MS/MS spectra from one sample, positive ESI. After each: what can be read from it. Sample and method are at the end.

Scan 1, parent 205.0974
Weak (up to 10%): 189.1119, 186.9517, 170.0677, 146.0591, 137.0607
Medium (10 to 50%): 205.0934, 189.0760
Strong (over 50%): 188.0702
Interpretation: [M+H]+ of C11H12N2O2, probably Tryptophan, NC(Cc1c[nH]c2ccccc12)C(=O)O. tR 101 s.
Peak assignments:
  137.0607 = C8H9O2+
  146.0591 = C9H8NO+
  188.0702 = C11H10NO2+
Structure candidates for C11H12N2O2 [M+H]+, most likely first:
  Tryptophan, NC(Cc1c[nH]c2ccccc12)C(=O)O: 77%
  none of these: 23%

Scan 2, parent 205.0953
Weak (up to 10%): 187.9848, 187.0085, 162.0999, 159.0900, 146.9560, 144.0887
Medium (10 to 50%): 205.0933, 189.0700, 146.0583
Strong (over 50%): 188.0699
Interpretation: [M+H]+ of C11H12N2O2, probably Tryptophan, NC(Cc1c[nH]c2ccccc12)C(=O)O. This scan alone may not settle the call. tR 102 s.
Peak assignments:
  188.0699 = C11H10NO2+
Structure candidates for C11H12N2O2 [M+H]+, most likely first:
  Tryptophan, NC(Cc1c[nH]c2ccccc12)C(=O)O: 72%
  none of these: 28%

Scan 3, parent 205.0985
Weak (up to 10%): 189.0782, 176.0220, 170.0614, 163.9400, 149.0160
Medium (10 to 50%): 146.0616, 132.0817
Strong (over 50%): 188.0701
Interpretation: [M+H]+ of C11H12N2O2, probably Tryptophan, NC(Cc1c[nH]c2ccccc12)C(=O)O. tR 103 s.
Peak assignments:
  132.0817 = C9H10N+
  188.0701 = C11H10NO2+
Structure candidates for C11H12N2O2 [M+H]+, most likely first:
  Tryptophan, NC(Cc1c[nH]c2ccccc12)C(=O)O: 81%
  none of these: 19%

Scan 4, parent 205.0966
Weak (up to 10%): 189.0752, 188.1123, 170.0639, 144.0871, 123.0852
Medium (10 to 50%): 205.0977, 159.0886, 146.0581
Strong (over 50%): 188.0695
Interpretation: [M+H]+ of C11H12N2O2, probably Tryptophan, NC(Cc1c[nH]c2ccccc12)C(=O)O. This scan alone may not settle the call. tR 105 s.
Peak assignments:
  188.0695 = C11H10NO2+
  205.0977 = C11H13N2O2+ (precursor)
Structure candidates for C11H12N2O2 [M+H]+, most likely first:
  Tryptophan, NC(Cc1c[nH]c2ccccc12)C(=O)O: 71%
  none of these: 29%

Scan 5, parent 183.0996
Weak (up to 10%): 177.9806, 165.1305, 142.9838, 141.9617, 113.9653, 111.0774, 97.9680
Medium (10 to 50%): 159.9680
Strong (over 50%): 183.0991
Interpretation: Likely inorganic or metal-containing ion. tR 108 s.

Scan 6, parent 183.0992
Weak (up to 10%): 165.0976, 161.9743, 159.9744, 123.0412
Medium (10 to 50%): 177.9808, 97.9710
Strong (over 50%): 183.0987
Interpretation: Best ion formula, uncertain: C8H16NaO3+. This scan alone may not settle the call. tR 108 s.

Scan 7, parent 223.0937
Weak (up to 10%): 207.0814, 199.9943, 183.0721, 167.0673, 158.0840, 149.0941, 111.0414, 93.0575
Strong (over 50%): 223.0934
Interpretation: Best ion formula, uncertain: C10H16NaO4+. This scan alone may not settle the call. tR 131 s.

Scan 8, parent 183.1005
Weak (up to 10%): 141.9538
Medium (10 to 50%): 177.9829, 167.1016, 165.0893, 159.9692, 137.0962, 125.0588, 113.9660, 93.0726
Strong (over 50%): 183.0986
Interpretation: Mass differences fit H2O to 165.0893, CH2O2 to 137.0962. tR 131 s.

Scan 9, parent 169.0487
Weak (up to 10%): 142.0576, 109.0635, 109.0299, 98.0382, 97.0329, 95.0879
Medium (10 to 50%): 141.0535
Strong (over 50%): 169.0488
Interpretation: Likely formula C8H8O4 ([M+H]+, ion C8H9O4+). tR 132 s.

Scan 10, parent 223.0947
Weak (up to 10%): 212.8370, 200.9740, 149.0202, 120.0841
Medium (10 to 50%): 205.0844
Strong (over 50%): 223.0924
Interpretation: Best ion formula, uncertain: C10H16NaO4+. This scan alone may not settle the call. tR 132 s.

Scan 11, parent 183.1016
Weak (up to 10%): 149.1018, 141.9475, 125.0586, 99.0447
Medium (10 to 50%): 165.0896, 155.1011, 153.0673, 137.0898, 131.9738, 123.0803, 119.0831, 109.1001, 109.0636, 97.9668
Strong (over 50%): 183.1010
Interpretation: Likely formula C10H14O3 ([M+H]+, ion C10H15O3+). tR 134 s.

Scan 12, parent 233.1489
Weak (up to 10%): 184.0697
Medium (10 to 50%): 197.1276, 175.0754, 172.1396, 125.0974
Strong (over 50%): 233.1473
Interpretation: Best ion formula, uncertain: C10H21N2O4+. Another ion of the same compound would help confirm this. tR 138 s.

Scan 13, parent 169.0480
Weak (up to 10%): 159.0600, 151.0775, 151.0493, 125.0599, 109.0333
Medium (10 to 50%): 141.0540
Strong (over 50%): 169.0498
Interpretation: Likely formula C8H8O4 ([M+H]+, ion C8H9O4+). This scan alone may not settle the call. tR 138 s.
Peak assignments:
  125.0599 = C7H9O2+
  141.0540 = C7H9O3+
  169.0498 = C8H9O4+ (precursor)
Structure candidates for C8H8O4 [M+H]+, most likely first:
  2,6-Dimethoxyquinone, COC1=CC(=O)C=C(OC)C1=O: 34%
  3-methoxy-5-methylcyclohex-5-ene-1,2,4-trione, COC1C(=O)C(=O)C=C(C)C1=O: 8%
  (2-hydroxy-4-methoxyphenyl) formate, COc1ccc(OC=O)c(O)c1: 5%
  none of these: 53%

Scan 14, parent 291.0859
Medium (10 to 50%): 274.0822, 255.0802, 221.0173, 208.0645, 207.0618, 178.0554, 169.0492, 163.0408, 140.0403, 107.0677
Strong (over 50%): 165.0538, 139.0390, 123.0435
Interpretation: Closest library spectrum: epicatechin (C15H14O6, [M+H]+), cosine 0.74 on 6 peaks; too weak to name it. tR 139 s.

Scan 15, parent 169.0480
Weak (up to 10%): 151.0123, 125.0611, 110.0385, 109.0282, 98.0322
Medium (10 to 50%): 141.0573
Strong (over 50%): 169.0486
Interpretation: Best ion formula, uncertain: C8H9O4+. This scan alone may not settle the call. tR 140 s.

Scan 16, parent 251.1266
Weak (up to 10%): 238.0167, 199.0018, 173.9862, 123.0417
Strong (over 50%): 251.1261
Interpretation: Best ion formula, uncertain: C12H20NaO4+. This scan alone may not settle the call. tR 142 s.

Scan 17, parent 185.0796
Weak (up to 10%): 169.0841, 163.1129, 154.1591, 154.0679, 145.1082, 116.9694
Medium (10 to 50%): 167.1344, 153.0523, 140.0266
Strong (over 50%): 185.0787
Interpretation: Mass differences fit CH4O to 153.0523. tR 143 s.

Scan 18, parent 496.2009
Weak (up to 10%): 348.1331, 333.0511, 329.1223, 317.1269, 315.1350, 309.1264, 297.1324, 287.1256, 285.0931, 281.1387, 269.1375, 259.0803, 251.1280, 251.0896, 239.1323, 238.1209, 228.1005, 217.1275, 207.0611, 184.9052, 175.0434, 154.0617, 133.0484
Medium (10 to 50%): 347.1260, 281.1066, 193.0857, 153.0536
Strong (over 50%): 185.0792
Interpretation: Likely formula C20H30O13 ([M+NH4]+, ion C20H34NO13+). tR 146 s.

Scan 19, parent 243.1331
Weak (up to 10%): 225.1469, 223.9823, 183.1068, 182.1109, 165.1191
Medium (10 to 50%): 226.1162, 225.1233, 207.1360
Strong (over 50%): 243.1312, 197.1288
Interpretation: Mass differences fit H2O to 225.1233, CH2O2 to 197.1288. Candidate ion formulas, none certain: C11H19N2O4+ 0.73. Top candidate: [M+H]+ of C11H18N2O4. Under C11H19N2O4+: assigned ions: 225.1233 C11H17N2O3+, 197.1288 C10H17N2O2+. tR 146 s.

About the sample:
Organism or sample type: Homo sapiens
Mass spectrometer: maXis
Preparation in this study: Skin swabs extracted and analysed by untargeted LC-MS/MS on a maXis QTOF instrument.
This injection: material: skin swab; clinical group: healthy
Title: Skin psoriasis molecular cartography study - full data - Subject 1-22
Keywords: Skin, Psoriasis
